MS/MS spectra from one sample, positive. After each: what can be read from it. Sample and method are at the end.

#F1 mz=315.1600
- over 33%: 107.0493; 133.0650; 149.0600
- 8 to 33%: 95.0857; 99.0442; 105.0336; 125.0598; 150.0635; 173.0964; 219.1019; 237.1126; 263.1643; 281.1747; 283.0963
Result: [M+H]+ of C19H22O4; probably Platyphyllonol, O=C(CCc1ccc(O)cc1)CC(O)CCc1ccc(O)cc1 or a near isomer. Confidence 0.76. Elutes at 2.3 min.
Peaks: 95.0857 C7H11+; 99.0442 C5H7O2+; 105.0336 C7H5O+; 107.0493 C7H7O+; 125.0598 C7H9O2+ (loss of C12H14O2); 133.0650 C9H9O+ (loss of C10H14O3); 149.0600 C9H9O2+ (loss of C10H14O2); 173.0964 C12H13O+ (loss of C7H10O3); 219.1019 C13H15O3+ (loss of C6H8O); 237.1126 C13H17O4+ (loss of C6H6)
Candidates for C19H22O4 [M+H]+, with the chance of each: Platyphyllonol, O=C(CCc1ccc(O)cc1)CC(O)CCc1ccc(O)cc1 36%; other 64%

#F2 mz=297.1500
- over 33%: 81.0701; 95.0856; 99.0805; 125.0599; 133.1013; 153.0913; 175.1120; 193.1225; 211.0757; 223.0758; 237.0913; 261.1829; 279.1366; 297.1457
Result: Formula candidates: C19H21O3+, score 0.81. Under C19H21O3+: fragments: 279.1366 C19H19O2+, 237.0913 C16H13O2+, 223.0758 C15H11O2+, 211.0757 C14H11O2+, 193.1225 C12H17O2+, 175.1120 C12H15O+, 153.0913 C9H13O2+, 133.1013 C10H13+, 125.0599 C7H9O2+, 99.0805 C6H11O+, 95.0856 C7H11+, 81.0701 C6H9+. Elutes at 2.4 min.

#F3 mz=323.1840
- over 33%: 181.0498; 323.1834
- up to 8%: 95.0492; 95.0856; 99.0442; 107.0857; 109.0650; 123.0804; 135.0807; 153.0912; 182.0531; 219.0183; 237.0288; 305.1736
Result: Best ion formula, uncertain: C18H27O5+. A better scan would help confirm this. Confidence 0.84. Elutes at 2.3 min.
Peaks: 95.0492 C6H7O+; 95.0856 C7H11+; 99.0442 C5H7O2+; 109.0650 C7H9O+; 135.0807 C9H11O+ (loss of C9H16O4); 153.0912 C9H13O2+ (loss of C9H14O3); 181.0498 C9H9O4+ (loss of C9H18O); 305.1736 C18H25O4+ (loss of H2O); 323.1834 C18H27O5+ (precursor)

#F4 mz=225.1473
- over 33%: 191.1068; 207.1383; 225.1467
- 8 to 33%: 71.0495; 95.0493; 99.0442; 109.0286; 109.0650; 137.0962; 149.0964; 161.0964; 163.1120; 189.0912; 209.1178
Result: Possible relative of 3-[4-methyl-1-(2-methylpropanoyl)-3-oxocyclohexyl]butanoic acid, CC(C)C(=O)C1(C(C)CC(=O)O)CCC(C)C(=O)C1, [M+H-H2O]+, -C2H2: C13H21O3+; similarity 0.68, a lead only. Formula candidates: C13H21O3+, score 0.85. Under C13H21O3+: peaks explained: 209.1178 C12H17O3+, 207.1383 C13H19O2+, 191.1068 C12H15O2+, 163.1120 C11H15O+, 161.0964 C11H13O+, 149.0964 C10H13O+, 137.0962 C9H13O+, 109.0650 C7H9O+, 109.0286 C6H5O2+, 99.0442 C5H7O2+, 95.0493 C6H7O+, 71.0495 C4H7O+. Elutes at 2.4 min.

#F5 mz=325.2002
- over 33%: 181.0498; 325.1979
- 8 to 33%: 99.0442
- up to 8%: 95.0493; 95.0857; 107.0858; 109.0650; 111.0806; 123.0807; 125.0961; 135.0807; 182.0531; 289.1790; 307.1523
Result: Formula candidates: C18H29O5+, score 0.78. Under C18H29O5+: main product ions: 289.1790 C18H25O3+, 181.0498 C9H9O4+, 135.0807 C9H11O+, 125.0961 C8H13O+, 111.0806 C7H11O+, 109.0650 C7H9O+, 107.0858 C8H11+, 99.0442 C5H7O2+, 95.0857 C7H11+, 95.0493 C6H7O+. Losses from the precursor: 2 H2O to 289.1790. Elutes at 2.3 min.

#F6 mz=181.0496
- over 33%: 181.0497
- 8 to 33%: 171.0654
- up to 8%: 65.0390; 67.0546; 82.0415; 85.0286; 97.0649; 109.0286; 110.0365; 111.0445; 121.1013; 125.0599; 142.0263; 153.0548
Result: Tentatively Syringic acid, COc1cc(C(=O)O)cc(OC)c1O (C9H10O5, [M+H-H2O]+). Confidence 0.56. Elutes at 2.3 min.
Peaks: 65.0390 C5H5+ (loss of C4H4O4); 67.0546 C5H7+ (loss of C4H2O4); 85.0286 C4H5O2+ (loss of C5H4O2); 97.0649 C6H9O+ (loss of C3O3); 109.0286 C6H5O2+ (loss of C3H4O2); 110.0365 C6H6O2+•; 111.0445 C6H7O2+ (loss of C3H2O2); 125.0599 C7H9O2+ (loss of C2O2); 142.0263 C6H6O4+•; 153.0548 C8H9O3+ (loss of CO); 181.0497 C9H9O4+ (precursor)
Candidates for C9H10O5 [M+H-H2O]+, with the chance of each: Syringic acid, COc1cc(C(=O)O)cc(OC)c1O 56%; 3-Hydroxy-4,5-dimethoxybenzoic acid, COc1cc(C(=O)O)cc(O)c1OC 5%; other 39%

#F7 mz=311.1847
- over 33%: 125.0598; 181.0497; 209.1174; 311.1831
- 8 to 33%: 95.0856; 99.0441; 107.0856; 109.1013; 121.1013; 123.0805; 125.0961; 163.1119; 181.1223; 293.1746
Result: Best ion formula, uncertain: C17H27O5+. A better scan would help confirm this. Confidence 0.71. Elutes at 2.3 min.
Peaks: 95.0856 C7H11+; 99.0441 C5H7O2+; 107.0856 C8H11+; 109.1013 C8H13+; 121.1013 C9H13+ (loss of C8H14O5); 125.0598 C7H9O2+ (loss of C10H18O3); 125.0961 C8H13O+ (loss of C9H14O4); 163.1119 C11H15O+ (loss of C6H12O4); 181.0497 C9H9O4+ (loss of C8H18O); 181.1223 C11H17O2+ (loss of C6H10O3); 209.1174 C12H17O3+ (loss of C5H10O2); 293.1746 C17H25O4+ (loss of H2O); 311.1831 C17H27O5+ (precursor)

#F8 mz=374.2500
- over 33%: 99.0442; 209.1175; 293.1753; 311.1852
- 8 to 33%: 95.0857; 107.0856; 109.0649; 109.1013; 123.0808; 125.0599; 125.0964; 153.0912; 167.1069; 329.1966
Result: By mass alone: 109.1013 C8H13+, 107.0856 C8H11+, 95.0857 C7H11+. Elutes at 2.4 min.

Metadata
Sample origin: Homo sapiens
Mass spectrometer: Q Exactive
Sample metadata: method: C18 reverse phase, positive ESI, Q Exactive; time: day 4; material: arm skin swab; extract: ethanol-water (9:1)
Tags: SEED, untargeted metabolomics, fecal
MassIVE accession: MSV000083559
